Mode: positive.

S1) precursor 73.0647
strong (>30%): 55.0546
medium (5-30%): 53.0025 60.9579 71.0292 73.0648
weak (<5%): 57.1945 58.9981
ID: C4H9O+; most likely C4H8O as [M+H]+. No structure assigned. Likely class: Organooxygen compounds. RT = 8.2 min.
Peak formulas, by exact mass: 55.0546 C4H7+ loss of H2O; 73.0648 C4H9O+ (precursor)
Possible structures for C4H8O [M+H]+ (probability): 2-methylpropanal, CC(C)C=O: 0.09; 3-Buten-1-ol, C=CCCO: 0.09; Cyclobutanol, OC1CCC1: 0.09; Butanone, CCC(C)=O: 0.09; Cyclopropylmethanol, OCC1CC1: 0.04; not listed: 0.60

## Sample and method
Sample origin: Homo sapiens
Mass spectrometer: Q Exactive
Study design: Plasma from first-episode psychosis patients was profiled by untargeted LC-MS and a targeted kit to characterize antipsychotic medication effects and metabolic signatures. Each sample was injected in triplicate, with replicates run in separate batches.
Clinical group: first episode psychosis
Material: plasma
Study: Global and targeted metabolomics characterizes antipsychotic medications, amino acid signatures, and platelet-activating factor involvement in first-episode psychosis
